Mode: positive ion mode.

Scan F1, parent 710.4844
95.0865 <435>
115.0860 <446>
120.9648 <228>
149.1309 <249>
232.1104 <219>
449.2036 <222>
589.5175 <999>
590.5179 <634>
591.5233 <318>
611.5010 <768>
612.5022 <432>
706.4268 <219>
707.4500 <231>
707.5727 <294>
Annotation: A weak lead: PA 35:2, C38H71O8P, [M+Na]+. The selected precursor is its M+1 isotope peak. It comes off at 10.9 min.

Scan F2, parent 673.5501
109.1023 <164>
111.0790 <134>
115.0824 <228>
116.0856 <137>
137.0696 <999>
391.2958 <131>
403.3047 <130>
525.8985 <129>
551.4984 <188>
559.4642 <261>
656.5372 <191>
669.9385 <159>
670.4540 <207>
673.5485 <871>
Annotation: Low-mass fragments fit 109.1023 C8H13+. Formula: undetermined. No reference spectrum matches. It comes off at 10.9 min.

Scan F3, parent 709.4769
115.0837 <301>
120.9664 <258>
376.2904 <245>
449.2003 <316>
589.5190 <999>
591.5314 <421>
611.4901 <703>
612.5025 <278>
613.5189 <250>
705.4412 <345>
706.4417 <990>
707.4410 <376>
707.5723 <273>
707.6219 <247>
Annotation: Probably PA 35:2, C38H71O8P, as [M+Na]+. It comes off at 10.9 min.

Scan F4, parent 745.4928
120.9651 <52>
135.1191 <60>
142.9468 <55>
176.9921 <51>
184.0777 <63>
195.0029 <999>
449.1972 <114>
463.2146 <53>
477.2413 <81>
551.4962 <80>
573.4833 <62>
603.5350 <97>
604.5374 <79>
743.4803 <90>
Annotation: Best ion formula, uncertain: C38H75NaO10P+. It comes off at 10.9 min.
Annotated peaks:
m/z 176.9921 C3H7NaO5P+
m/z 195.0029 C3H9NaO6P+
m/z 603.5350 C37H72NaO4+

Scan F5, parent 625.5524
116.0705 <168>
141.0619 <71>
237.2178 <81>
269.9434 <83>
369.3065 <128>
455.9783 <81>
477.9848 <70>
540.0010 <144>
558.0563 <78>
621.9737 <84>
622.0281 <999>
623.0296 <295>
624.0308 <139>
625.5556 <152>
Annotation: Low-mass fragments fit 116.0705 C5H10NO2+. Formula: undetermined. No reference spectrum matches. It comes off at 10.9 min.

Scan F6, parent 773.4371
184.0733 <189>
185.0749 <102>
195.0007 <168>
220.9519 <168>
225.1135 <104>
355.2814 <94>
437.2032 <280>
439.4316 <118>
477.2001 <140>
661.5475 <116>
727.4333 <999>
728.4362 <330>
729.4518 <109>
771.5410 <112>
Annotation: Losses from the precursor: CO2 to 729.4518, CH2O2 to 727.4333. Formula: undetermined. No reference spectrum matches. It comes off at 10.9 min.

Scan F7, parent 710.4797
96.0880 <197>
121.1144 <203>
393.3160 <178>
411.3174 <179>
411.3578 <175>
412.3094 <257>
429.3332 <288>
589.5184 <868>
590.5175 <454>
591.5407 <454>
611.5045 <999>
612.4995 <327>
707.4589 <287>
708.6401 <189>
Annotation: Best ion formula, uncertain: C38H71NaO8P+. The selected precursor is its M+1 isotope peak. It comes off at 10.9 min.

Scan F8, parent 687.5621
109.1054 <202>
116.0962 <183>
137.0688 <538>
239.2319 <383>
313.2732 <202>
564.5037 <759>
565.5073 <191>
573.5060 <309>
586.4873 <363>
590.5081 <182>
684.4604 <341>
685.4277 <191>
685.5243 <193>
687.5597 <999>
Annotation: Best ion formula, uncertain: C40H76N2NaO5+. This ion alone may not settle the call. It comes off at 11.0 min.
Annotated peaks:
m/z 137.0688 C5H10N2NaO+
m/z 313.2732 C19H37O3+
m/z 586.4873 C37H64NO4+
m/z 590.5081 C35H69NNaO4+ (C5H7NO lost)
m/z 687.5597 precursor

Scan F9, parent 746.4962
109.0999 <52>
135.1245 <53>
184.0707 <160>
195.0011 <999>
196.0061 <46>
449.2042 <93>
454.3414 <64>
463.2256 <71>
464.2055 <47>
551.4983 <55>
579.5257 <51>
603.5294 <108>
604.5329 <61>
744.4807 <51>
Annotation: Best ion formula, uncertain: C39H73NO10P+. It comes off at 11.0 min.

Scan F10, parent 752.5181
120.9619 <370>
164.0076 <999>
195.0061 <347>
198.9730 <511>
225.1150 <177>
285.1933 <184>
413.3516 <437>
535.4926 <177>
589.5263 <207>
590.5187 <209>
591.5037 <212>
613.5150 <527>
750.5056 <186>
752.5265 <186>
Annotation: Best ion formula, uncertain: C40H76NNaO8P+. It comes off at 11.0 min.
Annotated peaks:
m/z 164.0076 C2H8NNaO4P+
m/z 613.5150 C38H70NaO4+
m/z 752.5265 precursor

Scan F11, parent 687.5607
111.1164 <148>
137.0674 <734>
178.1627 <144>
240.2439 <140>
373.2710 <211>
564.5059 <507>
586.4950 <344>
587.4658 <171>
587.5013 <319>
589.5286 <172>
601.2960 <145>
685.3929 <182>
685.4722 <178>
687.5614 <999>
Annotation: Best ion formula, uncertain: C40H76N2NaO5+. This ion alone may not settle the call. It comes off at 11.0 min.
Annotated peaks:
m/z 111.1164 C8H15+
m/z 137.0674 C5H10N2NaO+
m/z 587.4658 C35H64NaO5+
m/z 687.5614 precursor

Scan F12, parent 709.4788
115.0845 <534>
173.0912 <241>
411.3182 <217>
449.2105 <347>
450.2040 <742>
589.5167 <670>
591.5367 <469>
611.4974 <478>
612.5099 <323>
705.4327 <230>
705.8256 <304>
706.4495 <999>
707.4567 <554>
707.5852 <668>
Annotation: Best ion formula, uncertain: C38H71NaO8P+. This scan alone may not settle the call. It comes off at 11.1 min.

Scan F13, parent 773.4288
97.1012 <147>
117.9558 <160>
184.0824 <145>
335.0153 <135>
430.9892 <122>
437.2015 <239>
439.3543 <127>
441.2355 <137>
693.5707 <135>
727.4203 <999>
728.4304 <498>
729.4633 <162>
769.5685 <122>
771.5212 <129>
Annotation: Losses from the precursor: CH2O2 to 727.4203. Low-mass fragments fit 97.1012 C7H13+. Formula: undetermined. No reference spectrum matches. It comes off at 11.1 min.

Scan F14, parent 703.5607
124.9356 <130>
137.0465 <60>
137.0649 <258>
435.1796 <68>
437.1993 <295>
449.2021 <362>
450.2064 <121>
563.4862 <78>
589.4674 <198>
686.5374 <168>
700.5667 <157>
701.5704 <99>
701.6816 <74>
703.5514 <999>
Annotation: Losses from the precursor: NH3 to 686.5374. Formula: undetermined. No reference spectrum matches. It comes off at 11.1 min.

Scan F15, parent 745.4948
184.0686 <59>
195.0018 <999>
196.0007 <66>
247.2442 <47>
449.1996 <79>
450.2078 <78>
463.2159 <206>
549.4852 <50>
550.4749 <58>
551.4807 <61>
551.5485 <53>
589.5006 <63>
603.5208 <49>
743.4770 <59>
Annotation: Best ion formula, uncertain: C38H75NaO10P+. It comes off at 11.2 min.
Annotated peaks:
m/z 195.0018 C3H9NaO6P+
m/z 589.5006 C34H69O7+

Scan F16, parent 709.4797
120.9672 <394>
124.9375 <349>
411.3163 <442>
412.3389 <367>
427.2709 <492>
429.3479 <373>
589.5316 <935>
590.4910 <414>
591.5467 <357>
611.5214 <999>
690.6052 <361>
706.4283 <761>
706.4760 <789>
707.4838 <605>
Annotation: Best ion formula, uncertain: C38H71NaO8P+. This scan alone may not settle the call. It comes off at 11.2 min.

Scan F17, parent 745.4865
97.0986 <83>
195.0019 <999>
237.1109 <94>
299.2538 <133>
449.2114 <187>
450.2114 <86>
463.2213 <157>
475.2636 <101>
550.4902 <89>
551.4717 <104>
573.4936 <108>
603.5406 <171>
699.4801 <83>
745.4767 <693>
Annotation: Formula: undetermined. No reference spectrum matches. It comes off at 11.2 min.

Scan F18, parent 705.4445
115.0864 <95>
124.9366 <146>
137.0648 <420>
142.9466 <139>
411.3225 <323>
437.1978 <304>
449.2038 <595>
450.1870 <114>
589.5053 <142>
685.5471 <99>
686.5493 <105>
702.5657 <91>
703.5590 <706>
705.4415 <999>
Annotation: Low-mass fragments fit 115.0864 C5H11N2O+. Formula: undetermined. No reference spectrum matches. It comes off at 11.3 min.

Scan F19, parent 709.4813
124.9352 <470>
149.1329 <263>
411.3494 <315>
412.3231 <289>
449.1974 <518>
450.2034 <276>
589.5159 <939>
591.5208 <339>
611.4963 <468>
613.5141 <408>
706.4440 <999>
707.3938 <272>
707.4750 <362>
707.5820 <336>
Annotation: Best ion formula, uncertain: C38H71NaO8P+. This scan alone may not settle the call. It comes off at 11.3 min.

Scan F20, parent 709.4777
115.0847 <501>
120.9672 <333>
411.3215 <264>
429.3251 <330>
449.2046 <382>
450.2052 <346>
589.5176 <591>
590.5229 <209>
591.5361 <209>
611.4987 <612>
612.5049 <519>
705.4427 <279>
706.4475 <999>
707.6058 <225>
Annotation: Best ion formula, uncertain: C38H71NaO8P+. It comes off at 11.4 min.

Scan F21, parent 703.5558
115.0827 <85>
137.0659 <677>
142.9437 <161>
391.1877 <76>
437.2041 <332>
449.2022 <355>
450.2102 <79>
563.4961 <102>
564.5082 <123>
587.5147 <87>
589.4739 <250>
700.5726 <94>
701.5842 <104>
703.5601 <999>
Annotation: Best ion formula, uncertain: C40H76N2NaO6+. This ion alone may not settle the call. It comes off at 11.4 min.

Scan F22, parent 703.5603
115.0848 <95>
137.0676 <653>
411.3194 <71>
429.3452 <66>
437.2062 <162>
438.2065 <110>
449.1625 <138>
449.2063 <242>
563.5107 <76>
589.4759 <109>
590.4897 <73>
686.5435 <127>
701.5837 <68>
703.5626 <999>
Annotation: [M+Na]+ of C40H76N2O6; a weak lead is CCCCCCCCCCCCCC(CC(=O)NC(CCCN)C(=O)O)OC(=O)C(O)CCCCCCCCC1CC1CCCCCC or something close to it. This ion alone may not settle the call. It comes off at 11.4 min.
Annotated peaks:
m/z 137.0676 C5H10N2NaO+
m/z 429.3452 C25H46N2NaO2+
m/z 589.4759 C35H66NaO5+
m/z 703.5626 precursor

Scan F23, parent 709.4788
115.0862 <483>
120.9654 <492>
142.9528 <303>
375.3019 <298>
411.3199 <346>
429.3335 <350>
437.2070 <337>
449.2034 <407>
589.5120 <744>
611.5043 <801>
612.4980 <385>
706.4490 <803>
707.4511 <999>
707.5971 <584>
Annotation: Best ion formula, uncertain: C38H71NaO8P+. This scan alone may not settle the call. It comes off at 11.4 min.

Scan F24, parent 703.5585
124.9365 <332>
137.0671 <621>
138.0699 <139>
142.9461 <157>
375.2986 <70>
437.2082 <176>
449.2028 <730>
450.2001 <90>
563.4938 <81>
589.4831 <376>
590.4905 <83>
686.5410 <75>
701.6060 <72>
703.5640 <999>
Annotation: Composition C40H76N2NaO6+; not identified further. This ion alone may not settle the call. It comes off at 11.4 min.

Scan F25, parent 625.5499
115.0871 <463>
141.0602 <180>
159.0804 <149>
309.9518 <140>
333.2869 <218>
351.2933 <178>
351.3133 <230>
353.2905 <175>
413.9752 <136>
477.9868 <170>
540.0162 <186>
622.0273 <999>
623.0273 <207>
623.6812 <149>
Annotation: Low-mass fragments fit 115.0871 C5H11N2O+. Formula: undetermined. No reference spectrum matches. It comes off at 11.4 min.

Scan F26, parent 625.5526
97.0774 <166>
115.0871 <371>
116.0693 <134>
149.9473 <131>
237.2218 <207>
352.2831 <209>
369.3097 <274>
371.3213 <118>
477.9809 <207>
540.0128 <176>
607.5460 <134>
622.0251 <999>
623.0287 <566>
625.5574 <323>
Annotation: Losses from the precursor: H2O to 607.5460. Low-mass fragments fit 116.0693 C5H10NO2+, 115.0871 C5H11N2O+. Formula: undetermined. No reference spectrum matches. It comes off at 11.5 min.

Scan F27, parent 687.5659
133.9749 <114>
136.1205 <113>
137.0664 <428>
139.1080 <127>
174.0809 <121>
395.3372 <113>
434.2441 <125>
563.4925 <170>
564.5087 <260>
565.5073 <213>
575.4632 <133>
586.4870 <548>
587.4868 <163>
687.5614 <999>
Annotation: Formula: undetermined. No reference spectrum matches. It comes off at 11.5 min.

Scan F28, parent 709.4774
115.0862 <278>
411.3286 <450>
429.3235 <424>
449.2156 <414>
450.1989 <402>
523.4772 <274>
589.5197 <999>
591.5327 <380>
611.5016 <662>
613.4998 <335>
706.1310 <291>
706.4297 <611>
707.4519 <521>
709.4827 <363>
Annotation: Probably PA 35:2, C38H71O8P, as [M+Na]+. It comes off at 11.5 min.

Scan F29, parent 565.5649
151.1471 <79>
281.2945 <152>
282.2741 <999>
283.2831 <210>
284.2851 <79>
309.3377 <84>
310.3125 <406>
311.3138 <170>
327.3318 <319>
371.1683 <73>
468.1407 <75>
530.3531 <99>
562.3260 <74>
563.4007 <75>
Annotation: Composition C36H73N2O2+; not identified further. This scan alone may not settle the call. Some main peaks are unassigned, so the spectrum may be mixed. It comes off at 11.5 min.

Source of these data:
Acquired on: maXis
Study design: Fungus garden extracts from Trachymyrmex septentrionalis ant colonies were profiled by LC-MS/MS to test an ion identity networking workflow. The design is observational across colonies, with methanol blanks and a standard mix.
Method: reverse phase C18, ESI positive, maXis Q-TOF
Run type: blank
Study: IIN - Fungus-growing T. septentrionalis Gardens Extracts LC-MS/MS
